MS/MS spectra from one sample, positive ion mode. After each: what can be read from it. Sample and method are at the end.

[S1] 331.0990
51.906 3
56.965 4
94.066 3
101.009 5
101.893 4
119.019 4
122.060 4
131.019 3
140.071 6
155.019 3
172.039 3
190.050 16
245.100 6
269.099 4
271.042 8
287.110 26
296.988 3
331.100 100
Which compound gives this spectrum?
Tentative composition C12H20NaO9+. This ion alone may not settle the call. Eluted at 425 s.

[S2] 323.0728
53.039 6 C4H5+
57.034 8 C3H5O+
61.029 11 C2H5O2+
63.050 4
69.034 28 C4H5O+
81.034 10 C5H5O+
85.029 39 C4H5O2+
93.037 4
97.029 14 C5H5O2+
109.029 7 C6H5O2+
127.039 6 C6H7O3+ (C7H9NaO5 lost)
144.893 5
161.021 80 C7H6NaO3+ (C6H10O5 lost)
185.042 100 C6H10NaO5+ (C7H6O3 lost)
197.030 6 C5H9O8+ (C8H7Na lost)
201.998 5
203.052 46 C6H12NaO6+ (C7H4O2 lost)
323.074 38 C13H16NaO8+ precursor
Which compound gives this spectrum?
Tentatively Benzoic acid + 1O, O-Hex, O=C(O)c1ccccc1OC1OC(CO)C(O)C(O)C1O or a related isomer (C13H16O8, [M+Na]+). Class: Organooxygen compounds. Eluted at 425 s.
Chance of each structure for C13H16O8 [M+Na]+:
Benzoic acid + 1O, O-Hex, O=C(O)c1ccccc1OC1OC(CO)C(O)C(O)C1O, p=7%
glucosyl salicylate, O=C(OC1OC(CO)C(O)C(O)C1O)c1ccccc1O, p=6%
none of these, p=87%

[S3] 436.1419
224.108 21
240.103 100 C10H19NNaO2S+ (C6H12O5S lost)
256.080 47
274.090 94 C9H17NNaO7+ (C7H14S2 lost)
292.089 4
372.145 4 C15H27NNaO6S+ (CH4OS lost)
436.143 26 C16H31NNaO7S2+ precursor
Annotation?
Ion C16H31NNaO7S2+, likely [M+Na]+ of C16H31NO7S2; structure open. This ion alone may not settle the call. Eluted at 425 s.

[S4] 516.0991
180.087 23 C6H14NO5+
194.103 30 C7H16NO5+
196.118 50 C7H18NO5+
198.134 10
216.144 15
240.103 26
242.106 68 C8H20NO5S+
256.080 15
260.116 79
274.078 15
274.090 44
276.111 15
292.088 100
300.111 50 C10H22NO7S+
312.111 21 C11H22NO7S+
316.088 15
318.122 26 C10H24NO8S+ (C6H7NaO2S2 lost)
436.143 37 C16H31NNaO7S2+ (SO3 lost)
What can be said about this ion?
The ion is C16H31NNaO10S3+. Class: Organooxygen compounds. This ion alone may not settle the call. Eluted at 426 s.

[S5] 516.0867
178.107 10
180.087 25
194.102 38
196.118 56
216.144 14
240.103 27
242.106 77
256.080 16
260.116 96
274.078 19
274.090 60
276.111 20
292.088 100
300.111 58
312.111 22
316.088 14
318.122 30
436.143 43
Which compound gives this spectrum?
No confident match or formula. Eluted at 427 s.

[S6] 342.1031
53.039 4 C4H5+
55.055 17 C4H7+
61.011 7 C2H5S+
61.029 7 C2H5O2+
69.034 11 C4H5O+
71.991 49 C2H2NS+
80.050 8 C5H6N+
81.034 5 C5H5O+
82.066 17 C5H8N+
85.029 35 C4H5O2+
87.027 31 C4H7S+
97.029 11 C5H5O2+
99.027 5 C5H7S+
114.037 16 C5H8NS+
132.048 100 C5H10NOS+
145.050 5 C6H9O4+ (C6H15NO2S2 lost)
162.040 8
180.051 8
What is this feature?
[M+H]+ of C12H23NO6S2; best candidate, uncertain: 4-(methylthio)butyldesulfoglucosinolate, CSCCCCC(=NO)SC1OC(CO)C(O)C(O)C1O. Eluted at 427 s.
Chance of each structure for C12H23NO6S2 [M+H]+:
4-(methylthio)butyldesulfoglucosinolate, CSCCCCC(=NO)SC1OC(CO)C(O)C(O)C1O, p=65%
none of these, p=35%

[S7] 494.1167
61.011 11 C2H5S+
67.055 6 C5H7+
69.070 4 C5H9+
79.055 5 C6H7+
82.066 11 C5H8N+
83.073 7
91.055 4 C7H7+
93.070 6 C7H9+
96.081 100 C6H10N+
108.081 6 C7H10N+
110.097 19 C7H12N+
134.096 19 C9H12N+
136.112 14 C9H14N+
138.128 38 C9H16N+
170.100 13 C9H16NS+
184.115 37 C10H18NS+
185.123 8
252.108 20
Best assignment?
Likely (Methylsulfinyl)octyl glucosinolate, C[S+]([O-])CCCCCCCCC(=NOS(=O)(=O)O)SC1OC(CO)C(O)C(O)C1O or a close isomer (C16H31NO10S3, [M+H]+). Eluted at 428 s.
Chance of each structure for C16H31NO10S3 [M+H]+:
(Methylsulfinyl)octyl glucosinolate, C[S+]([O-])CCCCCCCCC(=NOS(=O)(=O)O)SC1OC(CO)C(O)C(O)C1O, p=40%
none of these, p=60%

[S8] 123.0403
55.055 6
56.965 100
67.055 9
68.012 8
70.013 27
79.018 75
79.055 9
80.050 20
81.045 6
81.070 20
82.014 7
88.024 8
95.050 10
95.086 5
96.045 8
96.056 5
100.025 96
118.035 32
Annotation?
By mass alone: 67.055 C5H7+. Eluted at 429 s.

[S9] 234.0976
55.055 29 C4H7+ (C6H13NOS2 lost)
65.006 16 CH5OS+ (C9H15NS lost)
67.055 22 C5H7+ (C5H13NOS2 lost)
69.070 100 C5H9+ (C5H11NOS2 lost)
79.055 10 C6H7+ (C4H13NOS2 lost)
82.066 12 C5H8N+ (C5H12OS2 lost)
84.960 14
93.070 15 C7H9+ (C3H11NOS2 lost)
96.081 10 C6H10N+ (C4H10OS2 lost)
96.978 14 CH5OS2+ (C9H15N lost)
108.081 15 C7H10N+ (C3H10OS2 lost)
114.038 17 C5H8NS+ (C5H12OS lost)
136.112 12 C9H14N+ (CH6OS2 lost)
137.120 14
138.128 19 C9H16N+ (CH4OS2 lost)
170.100 82 C9H16NS+ (CH4OS lost)
210.969 14
234.098 53 C10H20NOS2+ precursor
Best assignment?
Likely 1-isothiocyanato-8-methanesulfinyloctane, C[S+]([O-])CCCCCCCCN=C=S or a close isomer (C10H19NOS2, [M+H]+). Eluted at 429 s.
Chance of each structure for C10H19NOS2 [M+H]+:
1-isothiocyanato-8-methanesulfinyloctane, C[S+]([O-])CCCCCCCCN=C=S, p=33%
none of these, p=67%

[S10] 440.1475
58.996 26 C2H3S+
100.022 19 C4H6NS+
186.091 16 C12H12NO+
196.076 17
198.091 20
213.102 43 C13H13N2O+
241.097 65 C14H13N2O2+ (C5H13NO5S lost)
243.113 15 C14H15N2O2+ (C5H11NO5S lost)
258.124 16 C14H16N3O2+ (C5H10O5S lost)
259.107 36
283.107 15
285.123 43 C16H17N2O3+ (C3H9NO4S lost)
301.118 100
317.137 56
362.116 32 C14H22N2O7S+•
404.127 35
405.111 27 C19H21N2O6S+ (H2O + NH3 lost)
422.138 32 C19H24N3O6S+ (H2O lost)
Best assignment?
Ion C19H26N3O7S+, likely [M+H]+ of C19H25N3O7S; structure open. Eluted at 429 s.

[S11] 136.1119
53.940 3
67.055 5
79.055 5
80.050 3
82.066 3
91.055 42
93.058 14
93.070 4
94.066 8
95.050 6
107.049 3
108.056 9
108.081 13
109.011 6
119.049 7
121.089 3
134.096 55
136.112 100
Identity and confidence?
The ion is C9H14N+. Eluted at 429 s.

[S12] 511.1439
61.011 11 C2H5S+
67.055 8 C5H7+
69.071 7 C5H9+
82.066 8 C5H8N+
83.073 9
96.081 100 C6H10N+
110.097 13 C7H12N+
134.096 16 C9H12N+
136.112 14 C9H14N+
138.128 38 C9H16N+
165.988 7
182.905 7
184.115 34 C10H18NS+
185.123 12
252.108 82
335.916 7
395.841 6
426.221 7
Which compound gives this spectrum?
Likely (Methylsulfinyl)octyl glucosinolate, C[S+]([O-])CCCCCCCCC(=NOS(=O)(=O)O)SC1OC(CO)C(O)C(O)C1O or a close isomer (C16H31NO10S3, [M+NH4]+). Eluted at 430 s.
Chance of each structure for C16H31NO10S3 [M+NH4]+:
(Methylsulfinyl)octyl glucosinolate, C[S+]([O-])CCCCCCCCC(=NOS(=O)(=O)O)SC1OC(CO)C(O)C(O)C1O, p=31%
none of these, p=69%

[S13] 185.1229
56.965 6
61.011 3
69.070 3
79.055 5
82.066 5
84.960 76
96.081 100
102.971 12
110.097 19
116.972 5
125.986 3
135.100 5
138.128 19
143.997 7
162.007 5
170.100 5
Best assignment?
By mass alone: 138.128 C9H16N+, 110.097 C7H12N+. Eluted at 430 s.

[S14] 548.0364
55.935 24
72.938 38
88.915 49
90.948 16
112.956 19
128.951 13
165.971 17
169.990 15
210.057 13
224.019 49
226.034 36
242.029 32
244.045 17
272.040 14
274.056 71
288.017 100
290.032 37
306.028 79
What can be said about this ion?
Unknown. Eluted at 430 s.

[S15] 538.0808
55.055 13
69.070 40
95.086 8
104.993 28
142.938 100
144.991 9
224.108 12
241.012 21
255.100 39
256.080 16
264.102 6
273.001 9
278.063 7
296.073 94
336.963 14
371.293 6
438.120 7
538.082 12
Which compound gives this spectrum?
By mass alone: 95.086 C7H11+, 69.070 C5H9+, 55.055 C4H7+. Eluted at 430 s.

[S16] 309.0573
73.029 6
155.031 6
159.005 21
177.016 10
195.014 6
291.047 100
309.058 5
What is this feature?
The ion is C12H14NaO8+. Eluted at 431 s.

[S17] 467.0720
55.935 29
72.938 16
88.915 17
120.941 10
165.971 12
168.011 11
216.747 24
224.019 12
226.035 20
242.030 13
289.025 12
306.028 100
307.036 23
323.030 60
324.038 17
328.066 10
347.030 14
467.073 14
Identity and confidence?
Probably not a sample metabolite as such: iron adduct ion, FeC16H24N2O9Na+. Eluted at 431 s.

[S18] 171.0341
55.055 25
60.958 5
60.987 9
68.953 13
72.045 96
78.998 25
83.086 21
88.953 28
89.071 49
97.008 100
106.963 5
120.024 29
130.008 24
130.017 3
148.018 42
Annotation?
By mass alone: 55.055 C4H7+. Eluted at 433 s.

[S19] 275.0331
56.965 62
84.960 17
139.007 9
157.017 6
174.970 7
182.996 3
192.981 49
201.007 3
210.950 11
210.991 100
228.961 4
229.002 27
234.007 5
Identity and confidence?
Probably not a sample metabolite as such: calcium adduct ion, CaC11H11N2O4+. Eluted at 433 s.

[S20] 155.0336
72.938 65
81.034 20 C5H5O+ (C2H2O3 lost)
90.948 13
107.013 7
109.029 9 C6H5O2+ (CH2O2 lost)
113.964 30
127.039 4
131.974 12
137.023 100 C7H5O3+ (H2O lost)
155.034 6 C7H7O4+ precursor
Annotation?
Tentatively 2,5-dihydroxybenzoic acid, O=C(O)c1cc(O)ccc1O or a related isomer (C7H6O4, [M+H]+). Eluted at 434 s.

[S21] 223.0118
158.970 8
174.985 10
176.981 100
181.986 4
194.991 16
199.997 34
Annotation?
Reads as metal adduct ion. Eluted at 434 s.

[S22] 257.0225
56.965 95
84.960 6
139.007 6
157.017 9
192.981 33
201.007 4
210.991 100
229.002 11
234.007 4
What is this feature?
Probably not a sample metabolite as such: calcium adduct ion, CaC11H9N2O3+. Eluted at 436 s.

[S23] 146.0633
53.039 5 C4H5+ (C2H7NOS lost)
54.035 5 C3H4N+ (C3H8OS lost)
55.055 100 C4H7+ (C2H5NOS lost)
58.996 8 C2H3S+ (C4H9NO lost)
61.011 53 C2H5S+ (C4H7NO lost)
65.006 31 CH5OS+ (C5H7N lost)
70.066 8 C4H8N+ (C2H4OS lost)
75.027 14 C3H7S+ (C3H5NO lost)
81.034 10 C5H5O+ (CH7NS lost)
82.066 44 C5H8N+ (CH4OS lost)
87.027 30 C4H7S+ (C2H5NO lost)
91.055 4
98.060 22 C5H8NO+ (CH4S lost)
101.042 31 C5H9S+ (CH3NO lost)
118.065 11
122.019 3
129.037 8 C6H9OS+ (NH3 lost)
146.064 34 C6H12NOS+ precursor
Annotation?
[M+H]+ of C6H11NOS; best candidate, uncertain: 5-methylsulfinylpentyl nitrile, C[S+]([O-])CCCCC#N. Eluted at 436 s.
Chance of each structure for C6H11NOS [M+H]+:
5-methylsulfinylpentyl nitrile, C[S+]([O-])CCCCC#N, p=66%
none of these, p=34%

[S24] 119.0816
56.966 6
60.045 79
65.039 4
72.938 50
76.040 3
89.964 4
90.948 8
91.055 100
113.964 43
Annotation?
Tentative composition C4H11N2O2+. Some main peaks are unassigned, so the spectrum may be mixed. Eluted at 438 s.

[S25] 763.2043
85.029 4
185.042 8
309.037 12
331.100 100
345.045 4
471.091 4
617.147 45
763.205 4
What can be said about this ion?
The ion is C33H40NaO19+. Eluted at 438 s.

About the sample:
Species: Arabidopsis thaliana
Instrument: Q Exactive
Sample metadata: extract: methanol-water (1:1); material: leaves; method: C18 reverse phase, positive ESI, Q Exactive; setting: far-red enriched light; treatment: wounding; genotype: sulfotransferase 2a mutant; time: 1 h after wounding
Project: Athaliana WT mutant 0-6h positive mode
Accession: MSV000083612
